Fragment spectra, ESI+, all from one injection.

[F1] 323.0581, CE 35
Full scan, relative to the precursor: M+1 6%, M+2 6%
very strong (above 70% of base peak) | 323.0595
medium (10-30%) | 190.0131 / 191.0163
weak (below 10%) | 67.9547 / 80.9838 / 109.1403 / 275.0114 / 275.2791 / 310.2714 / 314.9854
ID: Reads as inorganic or metal-containing ion. A better scan would help confirm this. Estimated probability 0.78. RT = 4.9 min

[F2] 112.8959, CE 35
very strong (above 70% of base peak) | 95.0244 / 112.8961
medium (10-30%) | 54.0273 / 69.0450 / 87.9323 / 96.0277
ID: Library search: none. Formula: undetermined. RT = 4.2 min

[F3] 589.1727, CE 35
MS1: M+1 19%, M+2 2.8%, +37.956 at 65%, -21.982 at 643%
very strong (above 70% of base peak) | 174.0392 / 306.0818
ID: Ion C20H26N10NaO10+, likely [2M+Na]+ of C10H13N5O5; structure open. Another ion of the same compound would help confirm this. Estimated probability 0.78. RT = 4.9 min.
Peaks: 174.0392 C5H5N5NaO+

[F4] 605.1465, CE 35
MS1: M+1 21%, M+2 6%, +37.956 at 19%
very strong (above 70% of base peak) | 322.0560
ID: Composition C20H26KN10O10+; not identified further. Another ion of the same compound would help confirm this. Estimated probability 0.91. RT = 5.0 min

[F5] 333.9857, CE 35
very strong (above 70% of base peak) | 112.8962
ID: Reads as inorganic or metal-containing ion. Estimated probability 0.80. The spectrum may be mixed. RT = 4.6 min

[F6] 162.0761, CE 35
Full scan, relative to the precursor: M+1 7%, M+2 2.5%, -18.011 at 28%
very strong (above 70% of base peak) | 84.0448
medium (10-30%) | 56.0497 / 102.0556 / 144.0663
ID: Tentatively methyl glutamate, COC(=O)C(N)CCC(=O)O or a related isomer (C6H11NO4, [M+H]+). Likely class: Carboxylic acids and derivatives. Estimated probability 0.52. RT = 4.8 min.
Peaks: 56.0497 C3H6N+ | 84.0448 C4H6NO+ | 102.0556 C4H8NO2+ | 144.0663 C6H10NO3+
Candidates for C6H11NO4 [M+H]+, with the chance of each: methyl glutamate, COC(=O)C(N)CCC(=O)O: 0.49 | something else: 0.51

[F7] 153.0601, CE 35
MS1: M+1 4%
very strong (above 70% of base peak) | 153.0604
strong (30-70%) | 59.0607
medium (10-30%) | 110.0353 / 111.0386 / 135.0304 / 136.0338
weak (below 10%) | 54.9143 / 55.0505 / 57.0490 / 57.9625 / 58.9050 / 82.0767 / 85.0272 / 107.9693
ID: Composition C5H6N5O+; not identified further. The selected precursor is its M+1 isotope peak. RT = 4.9 min

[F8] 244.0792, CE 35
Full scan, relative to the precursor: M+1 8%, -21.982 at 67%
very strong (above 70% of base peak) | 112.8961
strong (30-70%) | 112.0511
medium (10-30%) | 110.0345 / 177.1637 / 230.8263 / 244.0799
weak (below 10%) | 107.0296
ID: Composition C8H15NNaO6+; not identified further. Another ion of the same compound would help confirm this. Much of the strong signal is not assigned to this ion. RT = 4.7 min

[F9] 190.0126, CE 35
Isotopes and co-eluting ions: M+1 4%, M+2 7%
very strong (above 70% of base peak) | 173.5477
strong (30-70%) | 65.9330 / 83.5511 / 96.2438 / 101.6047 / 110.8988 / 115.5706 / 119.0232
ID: Composition C5H5KN5O+; not identified further. Another ion of the same compound would help confirm this. Much of the strong signal is not assigned to this ion. RT = 4.1 min

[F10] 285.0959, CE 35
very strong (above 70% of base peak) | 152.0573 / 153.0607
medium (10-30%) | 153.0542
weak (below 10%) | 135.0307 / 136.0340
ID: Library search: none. Formula: undetermined. The spectrum may be mixed. RT = 4.9 min

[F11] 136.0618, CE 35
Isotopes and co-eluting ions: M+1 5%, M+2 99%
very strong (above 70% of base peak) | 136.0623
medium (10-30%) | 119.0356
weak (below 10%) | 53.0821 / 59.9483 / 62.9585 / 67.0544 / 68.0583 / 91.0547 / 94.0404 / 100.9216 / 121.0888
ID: Composition C5H6N5+; not identified further. RT = 4.6 min

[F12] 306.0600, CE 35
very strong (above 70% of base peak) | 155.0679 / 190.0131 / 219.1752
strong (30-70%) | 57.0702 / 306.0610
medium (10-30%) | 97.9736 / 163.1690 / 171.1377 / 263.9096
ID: Composition C10H13KN5O4+; not identified further. Another ion of the same compound would help confirm this. RT = 3.8 min

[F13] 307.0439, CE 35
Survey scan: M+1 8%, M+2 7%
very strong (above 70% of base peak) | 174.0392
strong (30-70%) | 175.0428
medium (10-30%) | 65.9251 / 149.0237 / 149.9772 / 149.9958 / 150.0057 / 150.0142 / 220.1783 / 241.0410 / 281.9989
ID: Best ion formula, uncertain: C10H12KN4O5+. Another ion of the same compound would help confirm this. Estimated probability 0.79. RT = 4.8 min.
Peaks: 149.9958 C5H5KNO2+ | 174.0392 C4H6N4O4+•

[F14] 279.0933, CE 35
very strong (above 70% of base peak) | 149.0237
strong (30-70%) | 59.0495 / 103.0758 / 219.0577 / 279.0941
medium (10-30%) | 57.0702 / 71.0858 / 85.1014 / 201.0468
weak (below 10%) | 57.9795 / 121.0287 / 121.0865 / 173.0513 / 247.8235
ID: Best ion formula, uncertain: C18H16OP+. The spectrum may be mixed. RT = 4.7 min

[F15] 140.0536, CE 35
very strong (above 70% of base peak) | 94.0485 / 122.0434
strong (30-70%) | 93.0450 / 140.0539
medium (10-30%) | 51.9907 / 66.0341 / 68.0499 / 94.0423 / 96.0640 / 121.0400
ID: Composition C6H7N2O2+; not identified further. The selected precursor is its M+1 isotope peak. The spectrum may be mixed. RT = 4.2 min

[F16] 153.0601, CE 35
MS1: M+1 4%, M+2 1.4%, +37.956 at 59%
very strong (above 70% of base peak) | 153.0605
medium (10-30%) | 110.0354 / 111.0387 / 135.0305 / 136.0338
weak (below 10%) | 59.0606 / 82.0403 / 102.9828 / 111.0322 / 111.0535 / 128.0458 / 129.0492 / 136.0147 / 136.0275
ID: Composition C5H6N5O+; not identified further. The selected precursor is its M+1 isotope peak. RT = 3.9 min

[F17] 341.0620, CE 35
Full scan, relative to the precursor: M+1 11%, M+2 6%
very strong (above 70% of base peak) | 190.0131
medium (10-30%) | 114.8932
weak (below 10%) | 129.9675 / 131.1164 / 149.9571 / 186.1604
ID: Reads as inorganic or metal-containing ion. A better scan would help confirm this. Estimated probability 0.78. RT = 3.8 min

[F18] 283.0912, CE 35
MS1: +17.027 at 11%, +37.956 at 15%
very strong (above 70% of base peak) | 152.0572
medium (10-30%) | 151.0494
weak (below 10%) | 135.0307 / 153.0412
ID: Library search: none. Formula: undetermined. Neutral losses: C5H8O4 to 151.0494. RT = 4.9 min

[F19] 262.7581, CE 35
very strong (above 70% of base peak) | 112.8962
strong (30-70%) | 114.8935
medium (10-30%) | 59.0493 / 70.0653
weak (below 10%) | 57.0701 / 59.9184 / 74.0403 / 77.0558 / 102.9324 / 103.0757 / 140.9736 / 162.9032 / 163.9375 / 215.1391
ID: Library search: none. Formula: undetermined. RT = 4.4 min

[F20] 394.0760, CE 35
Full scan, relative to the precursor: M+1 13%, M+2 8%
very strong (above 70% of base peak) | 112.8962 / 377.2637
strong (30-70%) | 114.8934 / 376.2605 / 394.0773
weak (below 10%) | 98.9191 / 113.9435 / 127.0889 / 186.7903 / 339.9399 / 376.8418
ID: Composition C13H17KN5O7+; not identified further. Another ion of the same compound would help confirm this. Much of the strong signal is not assigned to this ion. RT = 4.6 min

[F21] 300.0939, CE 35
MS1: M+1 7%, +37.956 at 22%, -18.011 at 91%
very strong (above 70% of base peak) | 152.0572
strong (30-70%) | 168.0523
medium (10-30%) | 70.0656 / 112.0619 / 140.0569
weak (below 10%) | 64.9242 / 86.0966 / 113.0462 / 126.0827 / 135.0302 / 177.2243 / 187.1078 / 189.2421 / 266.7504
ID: Tentatively 8-hydroxyguanosine, Nc1nc2c([nH]c(=O)n2C2OC(CO)C(O)C2O)c(=O)[nH]1 (C10H13N5O6, [M+H]+). Likely class: Purine nucleosides. Estimated probability 0.55. RT = 4.9 min.
Peaks: 70.0656 C4H8N+ | 152.0572 C5H6N5O+ | 168.0523 C5H6N5O2+
Candidates for C10H13N5O6 [M+H]+, with the chance of each: 8-hydroxyguanosine, Nc1nc2c([nH]c(=O)n2C2OC(CO)C(O)C2O)c(=O)[nH]1: 0.55 | Nc1[nH]c(=O)nc2c1[nH]c(=O)n2C1OC(CO)C(O)C1O: 0.06 | Nc1nc2c(ncn2OC2OC(CO)C(O)C2O)c(=O)[nH]1: 0.04 | NC1=NC(=O)C2(O)N=CN(C3OC(CO)C(O)C3O)C2=N1: 0.04 | something else: 0.31

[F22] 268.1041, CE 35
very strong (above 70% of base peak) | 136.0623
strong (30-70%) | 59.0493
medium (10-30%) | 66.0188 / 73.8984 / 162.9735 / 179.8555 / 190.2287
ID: Best ion formula, uncertain: C10H14N5O4+. Estimated probability 0.83. RT = 4.6 min.
Peaks: 59.0493 C3H7O+ | 136.0623 C5H6N5+
Candidates for C10H13N5O4 [M+H]+, with the chance of each: 2-(hydroxymethyl)-5-(2-imino-1H-purin-9-yl)oxolane-3,4-diol, N=c1nc2c(c[nH]1)ncn2C1OC(CO)C(O)C1O: 0.13 | Adenosine, Nc1ncnc2c1ncn2C1OC(CO)C(O)C1O: 0.06 | 2-(6-aminopurin-9-yl)oxane-3,4,5-triol, Nc1ncnc2c1ncn2C1OCC(O)C(O)C1O: 0.03 | something else: 0.78

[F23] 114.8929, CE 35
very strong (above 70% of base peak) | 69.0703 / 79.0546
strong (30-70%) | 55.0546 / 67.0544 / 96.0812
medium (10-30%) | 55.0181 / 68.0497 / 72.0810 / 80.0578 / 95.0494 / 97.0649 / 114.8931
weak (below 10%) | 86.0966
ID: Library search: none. Formula: undetermined. The spectrum may be mixed. RT = 3.9 min

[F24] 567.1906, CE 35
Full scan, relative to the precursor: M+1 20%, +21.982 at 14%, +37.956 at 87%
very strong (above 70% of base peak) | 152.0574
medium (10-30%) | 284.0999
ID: Composition C20H27N10O10+; not identified further. Estimated probability 0.92. RT = 4.9 min.
Peaks: 152.0574 C5H6N5O+ | 284.0999 C10H14N5O5+
Candidates for C10H13N5O5 [2M+H]+, with the chance of each: Guanosine, Nc1nc2c(ncn2C2OC(CO)C(O)C2O)c(=O)[nH]1: 0.30 | Crotonoside, Nc1nc(O)nc2c1ncn2C1OC(CO)C(O)C1O: 0.03 | something else: 0.67

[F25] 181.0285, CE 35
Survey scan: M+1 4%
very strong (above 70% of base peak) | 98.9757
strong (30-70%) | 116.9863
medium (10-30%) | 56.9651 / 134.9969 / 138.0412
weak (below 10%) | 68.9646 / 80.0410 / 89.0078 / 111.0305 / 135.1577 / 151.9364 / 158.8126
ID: Reads as inorganic or metal-containing ion. Estimated probability 0.80. RT = 3.9 min

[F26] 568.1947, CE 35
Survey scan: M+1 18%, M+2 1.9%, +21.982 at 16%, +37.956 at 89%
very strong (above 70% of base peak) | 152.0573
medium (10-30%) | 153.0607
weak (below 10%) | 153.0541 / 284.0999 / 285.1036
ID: Composition C20H27N10O10+; not identified further. The selected precursor is its M+1 isotope peak. Estimated probability 0.91. RT = 5.0 min

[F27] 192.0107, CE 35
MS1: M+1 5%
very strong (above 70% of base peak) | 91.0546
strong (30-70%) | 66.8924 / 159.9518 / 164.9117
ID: Reads as inorganic or metal-containing ion. Estimated probability 0.65. RT = 4.0 min

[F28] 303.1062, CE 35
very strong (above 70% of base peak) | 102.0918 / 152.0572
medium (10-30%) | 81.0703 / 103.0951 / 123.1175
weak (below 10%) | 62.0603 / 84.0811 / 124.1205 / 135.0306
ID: [2M+H]+ of C5H5N5O, probably guanine, Nc1nc(O)c2[nH]cnc2n1. Likely class: Imidazopyrimidines. Another ion of the same compound would help confirm this. Estimated probability 0.79. The spectrum may be mixed. RT = 3.9 min.
Peaks: 135.0306 C5H3N4O+ (piece *c1nc(O)c2[nH]cnc2n1) | 152.0572 C5H6N5O+

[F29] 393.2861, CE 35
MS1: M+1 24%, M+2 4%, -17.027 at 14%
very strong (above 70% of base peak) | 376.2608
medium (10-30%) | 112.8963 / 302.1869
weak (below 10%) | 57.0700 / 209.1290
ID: Tentatively CC(C)(C)C(=O)Nc1cc(NC(=O)C(C)(C)C)cc(NC(=O)C(C)(C)C)c1 or a related isomer (C21H33N3O3, [M+NH4]+). Likely class: Benzene and substituted derivatives. Estimated probability 0.51. RT = 4.5 min.
Peaks: 57.0700 C4H9+ | 209.1290 C11H17N2O2+ | 376.2608 C21H34N3O3+
Candidates for C21H33N3O3 [M+NH4]+, with the chance of each: CC(C)(C)C(=O)Nc1cc(NC(=O)C(C)(C)C)cc(NC(=O)C(C)(C)C)c1: 0.36 | something else: 0.64

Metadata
Sample origin: Vibrio cholerae
Instrument: Thermo Fusion Orbitrap
Material: bacterial cells
Strain: N16961 background
Method: hilic pos
Study: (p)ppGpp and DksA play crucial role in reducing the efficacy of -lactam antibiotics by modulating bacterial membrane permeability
